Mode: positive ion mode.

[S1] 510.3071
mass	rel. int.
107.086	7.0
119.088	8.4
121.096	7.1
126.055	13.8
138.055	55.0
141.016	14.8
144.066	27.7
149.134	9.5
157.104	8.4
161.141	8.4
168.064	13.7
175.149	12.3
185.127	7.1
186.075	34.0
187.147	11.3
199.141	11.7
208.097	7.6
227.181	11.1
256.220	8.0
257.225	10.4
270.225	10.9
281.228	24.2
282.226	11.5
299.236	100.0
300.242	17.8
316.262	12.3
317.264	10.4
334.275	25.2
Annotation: Precursor loses C6H8O6 to 334.275. Small ions: 144.066 C6H10NO3+, 126.055 C6H8NO2+, 107.086 C8H11+. Elutes at 222 s.

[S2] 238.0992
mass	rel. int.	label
115.055	2.6
116.060	2.2
125.015	100.0	C7H6Cl+
126.019	8.7
127.012	26.4
141.010	5.6	C7H6ClO+
143.084	2.8
144.094	4.0
151.032	7.8
152.028	9.2
153.027	3.7
153.072	3.6
154.077	7.7
156.091	3.4
163.029	11.9
165.009	7.5	C9H6ClO+
165.045	7.5	C10H10Cl+
179.060	16.6
180.067	4.9
181.061	6.9
185.118	3.1
189.046	8.8	C12H10Cl+
191.046	2.5
207.057	10.6	C12H12ClO+
209.051	3.0
220.091	12.1
221.091	3.2
222.091	3.0
Annotation: Ion formula probably C13H17ClNO+. This spectrum alone may not be enough to confirm it. Estimated probability 0.55. Elutes at 164 s.

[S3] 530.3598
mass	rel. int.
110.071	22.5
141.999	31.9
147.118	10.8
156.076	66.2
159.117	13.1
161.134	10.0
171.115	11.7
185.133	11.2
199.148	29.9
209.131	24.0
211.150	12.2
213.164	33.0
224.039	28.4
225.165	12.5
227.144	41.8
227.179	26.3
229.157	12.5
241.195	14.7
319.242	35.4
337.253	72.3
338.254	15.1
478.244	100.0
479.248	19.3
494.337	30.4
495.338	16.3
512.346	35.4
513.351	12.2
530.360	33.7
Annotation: Small ions: 159.117 C12H15+, 156.076 C6H10N3O2+, 110.071 C5H8N3+. Commonly read as 110.071 (histidine immonium), though other structures fit. Elutes at 264 s.

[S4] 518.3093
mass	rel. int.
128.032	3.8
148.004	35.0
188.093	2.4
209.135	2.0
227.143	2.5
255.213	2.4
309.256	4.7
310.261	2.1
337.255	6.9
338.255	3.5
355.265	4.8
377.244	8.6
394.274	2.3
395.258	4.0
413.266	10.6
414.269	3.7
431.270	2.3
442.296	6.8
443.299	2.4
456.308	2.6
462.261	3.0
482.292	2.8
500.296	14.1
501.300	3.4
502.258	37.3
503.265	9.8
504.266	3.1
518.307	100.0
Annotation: Ion formula probably C27H45NNaO7+. Elutes at 262 s.

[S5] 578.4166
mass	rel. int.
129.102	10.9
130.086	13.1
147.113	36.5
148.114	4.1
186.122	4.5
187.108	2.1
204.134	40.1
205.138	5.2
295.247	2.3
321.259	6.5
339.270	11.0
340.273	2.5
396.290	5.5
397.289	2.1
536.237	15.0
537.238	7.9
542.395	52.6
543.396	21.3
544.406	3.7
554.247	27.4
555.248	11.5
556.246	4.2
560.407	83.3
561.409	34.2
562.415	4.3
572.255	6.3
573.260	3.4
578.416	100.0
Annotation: Precursor loses H2O to 560.407, 2 H2O to 542.395. Small ions: 147.113 C6H15N2O2+, 130.086 C6H12NO2+, 129.102 C6H13N2O+. Elutes at 263 s.

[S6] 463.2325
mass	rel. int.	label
105.072	6.9
145.103	10.3
158.082	6.7
159.079	4.8	C11H11O+
169.102	7.5
185.131	5.7
191.109	7.1
195.116	7.7	C15H15+
199.149	4.5
205.120	4.6
209.133	5.5	C16H17+
210.135	4.9
211.147	11.3
213.163	8.5	C16H21+
225.164	7.8	C17H21+
227.140	5.2
227.183	9.2
229.159	22.5	C16H21O+
230.163	4.6
243.174	5.1	C17H23O+
251.178	9.9	C19H23+
269.189	27.4	C19H25O+
287.201	100.0	C19H27O2+
288.202	19.5
317.225	4.8	C24H29+
335.238	8.7
410.268	6.3
416.282	4.9
Annotation: Ion formula probably C25H35O8+. Estimated probability 0.86. Elutes at 245 s.
Possible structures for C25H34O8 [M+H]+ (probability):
  6-dehydrotestosterone 17-glucosiduronic acid, CC12CCC(=O)C=C1C=CC1C2CCC2(C)C(OC3OC(C(=O)O)C(O)C(O)C3O)CCC12: 0.07
  CC12CCC3C(CC=C4C=C(OC5OC(C(=O)O)C(O)C(O)C5O)CCC43C)C1CCC2=O: 0.06
  other: 0.87

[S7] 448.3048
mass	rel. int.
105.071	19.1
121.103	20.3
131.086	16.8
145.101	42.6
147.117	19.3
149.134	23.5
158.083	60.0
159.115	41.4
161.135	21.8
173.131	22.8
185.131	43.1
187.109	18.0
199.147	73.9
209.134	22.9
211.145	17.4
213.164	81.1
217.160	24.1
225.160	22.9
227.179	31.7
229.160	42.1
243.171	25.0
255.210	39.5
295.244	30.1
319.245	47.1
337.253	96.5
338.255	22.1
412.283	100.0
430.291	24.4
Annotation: Likely glycocholic acid, CC(CCC(=O)NCC(=O)O)C1CCC2C3C(O)CC4CC(O)CCC4(C)C3CC(O)C12C or a close isomer (C26H43NO6, [M+H-H2O]+). Elutes at 240 s.

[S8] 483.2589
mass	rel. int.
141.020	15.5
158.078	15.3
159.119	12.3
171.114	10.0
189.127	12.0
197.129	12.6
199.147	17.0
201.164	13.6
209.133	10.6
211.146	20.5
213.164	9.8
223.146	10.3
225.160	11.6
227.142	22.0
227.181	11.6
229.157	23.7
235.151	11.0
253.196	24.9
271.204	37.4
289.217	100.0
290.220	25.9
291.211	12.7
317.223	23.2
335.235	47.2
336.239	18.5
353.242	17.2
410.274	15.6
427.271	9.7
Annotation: Unknown. Elutes at 240 s.

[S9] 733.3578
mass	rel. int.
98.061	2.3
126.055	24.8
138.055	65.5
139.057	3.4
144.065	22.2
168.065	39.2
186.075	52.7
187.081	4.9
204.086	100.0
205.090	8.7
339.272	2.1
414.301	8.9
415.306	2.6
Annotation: Small ions: 168.065 C8H10NO3+, 144.065 C6H10NO3+, 138.055 C7H8NO2+, 126.055 C6H8NO2+. Elutes at 241 s.

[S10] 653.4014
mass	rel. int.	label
98.059	2.1
126.054	17.9	C6H8NO2+
135.120	2.0
138.054	73.3	C7H8NO2+
139.059	3.4
144.067	19.4	C9H8N2+•
147.114	2.5
168.066	37.5	C8H10NO3+
169.067	2.6
173.135	2.1
186.076	44.3	C8H12NO4+
187.075	2.4
204.087	100.0	C8H14NO5+
205.091	9.1
339.269	5.3	C24H35O+
414.298	9.7
415.303	2.1
432.314	2.2
554.251	3.8
Annotation: Tentatively CC(=O)NC1C(OC2CCC3(C)C(C2)CC(O)C2C3CCC3(C)C(C(C)CCC(=O)NCC(=O)O)CCC23)OC(CO)C(O)C1O or a related isomer (C34H56N2O10, [M+H]+). Estimated probability 0.50. Elutes at 250 s.
Possible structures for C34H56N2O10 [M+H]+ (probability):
  CC(=O)NC1C(OC2CC3CC(O)CCC3(C)C3CCC4(C)C(C(C)CCC(=O)NCC(=O)O)CCC4C23)OC(CO)C(O)C1O: 0.30
  CC(=O)NC1C(OC2CCC3(C)C(C2)CC(O)C2C3CCC3(C)C(C(C)CCC(=O)NCC(=O)O)CCC23)OC(CO)C(O)C1O: 0.20
  other: 0.50

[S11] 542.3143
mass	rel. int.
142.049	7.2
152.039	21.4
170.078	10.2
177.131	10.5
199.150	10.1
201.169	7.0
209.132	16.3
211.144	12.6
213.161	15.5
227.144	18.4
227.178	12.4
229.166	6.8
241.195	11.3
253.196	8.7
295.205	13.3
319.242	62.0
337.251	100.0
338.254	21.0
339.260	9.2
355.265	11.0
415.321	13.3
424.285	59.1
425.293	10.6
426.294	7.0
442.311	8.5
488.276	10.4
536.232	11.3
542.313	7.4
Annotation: Likely formula C28H47NO7S ([M+H]+, ion C28H48NO7S+). Elutes at 259 s.

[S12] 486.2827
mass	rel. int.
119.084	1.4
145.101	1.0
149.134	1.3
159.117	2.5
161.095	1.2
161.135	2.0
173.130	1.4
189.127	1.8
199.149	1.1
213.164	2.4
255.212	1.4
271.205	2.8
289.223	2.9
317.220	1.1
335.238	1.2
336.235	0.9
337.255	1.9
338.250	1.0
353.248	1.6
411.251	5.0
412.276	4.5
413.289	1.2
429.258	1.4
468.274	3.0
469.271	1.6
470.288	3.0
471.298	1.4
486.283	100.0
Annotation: Ion formula probably C26H41NNaO6+. Elutes at 254 s.

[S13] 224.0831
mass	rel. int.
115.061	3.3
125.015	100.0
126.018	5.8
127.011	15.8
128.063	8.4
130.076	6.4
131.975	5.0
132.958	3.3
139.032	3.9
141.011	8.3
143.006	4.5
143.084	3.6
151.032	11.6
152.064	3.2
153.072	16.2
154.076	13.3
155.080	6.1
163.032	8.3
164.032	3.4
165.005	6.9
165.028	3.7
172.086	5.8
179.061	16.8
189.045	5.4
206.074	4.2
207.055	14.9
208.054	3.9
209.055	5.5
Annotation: Precursor loses CH3NO to 179.061. Elutes at 159 s.

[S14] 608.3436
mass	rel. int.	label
147.116	3.7
149.132	3.8
158.081	10.8	C7H12NO3+
161.132	4.7	C12H17+
175.148	3.9
187.148	3.1
189.163	3.4
199.147	3.6
201.164	15.5	C15H21+
211.149	3.0
215.179	15.0	C16H23+
225.163	3.9
229.158	4.5	C16H21O+
229.195	4.1	C17H25+
238.145	3.6
243.174	5.8	C17H23O+
243.211	5.9	C18H27+
252.159	4.2	C14H22NO3+
306.207	3.4
318.205	3.8
321.258	21.9	C24H33+
322.261	6.8
339.268	44.7	C24H35O+
340.271	8.5
414.301	100.0	C26H40NO3+
415.304	30.9
416.306	4.1
432.309	2.9
Annotation: Ion formula probably C32H50NO10+. Likely class: Steroids and steroid derivatives. Estimated probability 0.78. Elutes at 250 s.

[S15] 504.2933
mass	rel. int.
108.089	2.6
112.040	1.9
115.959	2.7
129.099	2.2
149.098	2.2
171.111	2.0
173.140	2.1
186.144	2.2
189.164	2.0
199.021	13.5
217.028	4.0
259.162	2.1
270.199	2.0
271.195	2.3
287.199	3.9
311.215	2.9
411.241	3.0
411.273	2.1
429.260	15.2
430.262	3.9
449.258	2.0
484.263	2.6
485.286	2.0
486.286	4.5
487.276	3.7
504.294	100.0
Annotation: Ion formula probably C26H43NNaO7+. Elutes at 245 s.

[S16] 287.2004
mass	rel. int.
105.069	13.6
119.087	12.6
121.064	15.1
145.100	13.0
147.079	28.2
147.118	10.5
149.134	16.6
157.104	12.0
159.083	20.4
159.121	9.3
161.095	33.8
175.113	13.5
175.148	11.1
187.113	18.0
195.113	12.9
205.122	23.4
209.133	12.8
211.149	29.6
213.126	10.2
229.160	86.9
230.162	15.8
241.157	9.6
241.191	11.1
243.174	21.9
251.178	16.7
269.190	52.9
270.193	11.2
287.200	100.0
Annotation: Precursor loses H2O to 269.190, C2H6O to 241.157. Small ions: 121.064 C8H9O+. Elutes at 242 s.

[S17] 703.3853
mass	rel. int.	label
104.103	2.8
110.036	2.3
126.056	20.9	C6H8NO2+
138.055	43.6	C7H8NO2+
139.058	2.5
144.067	11.0
168.066	26.8	C8H10NO3+
169.065	5.0	C12H9O+
177.126	2.3
186.076	43.6	C8H12NO4+
187.082	4.3
204.086	100.0	C8H14NO5+
205.092	14.4
208.058	4.4
257.195	2.4
321.259	2.6
339.275	10.0
340.281	2.4
351.961	2.2
352.210	2.5
412.959	2.2
464.284	11.2
465.284	3.9
625.669	2.5
644.019	13.2
645.019	2.3
Annotation: Tentatively CC(=O)NC1C(OC2CCC3(C)C(C2)CC(O)C2C3CCC3(C)C(C(C)CCC(=O)NCCS(=O)(=O)O)CCC23)OC(CO)C(O)C1O or a related isomer (C34H58N2O11S, [M+H]+). Likely class: Steroids and steroid derivatives. Estimated probability 0.52. Elutes at 235 s.
Possible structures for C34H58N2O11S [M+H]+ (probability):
  CC(=O)NC1C(OC2CCC3(C)C(C2)CC(O)C2C3CCC3(C)C(C(C)CCC(=O)NCCS(=O)(=O)O)CCC23)OC(CO)C(O)C1O: 0.36
  CC(=O)NC1C(OC2CCC3(C)C(CCC4C3CC(O)C3(C)C(C(C)CCC(=O)NCCS(=O)(=O)O)CCC43)C2)OC(CO)C(O)C1O: 0.10
  CC(=O)NC1C(OC2CC3CC(O)CCC3(C)C3CCC4(C)C(C(C)CCC(=O)NCCS(=O)(=O)O)CCC4C23)OC(CO)C(O)C1O (in silico): 0.05
  other: 0.49

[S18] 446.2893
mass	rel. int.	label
107.086	18.0	C8H11+
131.086	14.6	C10H11+
145.102	24.6	C11H13+
157.100	15.6	C12H13+
158.080	20.9	C7H12NO3+
159.117	24.3	C12H15+
171.117	21.9	C13H15+
173.134	15.4
185.132	21.2	C14H17+
187.148	20.8	C14H19+
197.134	16.5
199.147	36.6	C15H19+
209.133	51.2	C16H17+
211.148	35.7	C16H19+
213.163	41.9	C16H21+
223.148	26.4	C17H19+
227.145	55.4
227.181	24.0
229.158	16.6	C16H21O+
241.159	17.7	C17H21O+
295.242	16.3	C22H31+
317.227	18.5	C24H29+
319.242	41.0	C24H31+
335.237	24.3	C24H31O+
337.251	80.5	C24H33O+
338.255	14.3
412.283	100.0
413.288	23.6
Annotation: Likely formula C26H43NO7 ([M+H-2H2O]+, ion C26H40NO5+). Estimated probability 0.77. Elutes at 268 s.

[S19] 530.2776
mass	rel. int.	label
121.102	17.9	C9H13+
135.118	20.2
145.101	16.1	C11H13+
147.116	20.6	C11H15+
149.132	16.7	C11H17+
158.080	19.4	C7H12NO3+
159.117	20.0	C12H15+
161.133	17.4	C12H17+
175.148	18.0	C13H19+
187.146	14.4
201.164	30.7	C15H21+
211.150	20.3
213.162	30.9
215.178	38.0	C16H23+
217.159	14.7	C15H21O+
225.165	22.5
227.180	31.9	C17H23+
229.159	33.5	C16H21O+
229.195	14.5	C17H25+
231.172	17.7
243.174	14.8	C17H23O+
306.207	15.5	C18H28NO3+
321.256	67.0	C24H33+
339.268	82.8	C24H35O+
340.270	27.5
414.299	100.0
415.305	20.0
419.227	24.1
Annotation: Ion formula C26H44NO8S+; adduct and structure open. Likely class: Steroids and steroid derivatives. Estimated probability 0.99. Elutes at 257 s.

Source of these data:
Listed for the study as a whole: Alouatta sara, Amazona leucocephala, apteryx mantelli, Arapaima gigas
Mass spectrometer: maXis
This injection: extract: methanol (100%); order: primates; method: positive ESI, C18, maXis qTOF; material: gall bladder
Dataset: BileAcid - AnimalExtracts 88 positive
Repository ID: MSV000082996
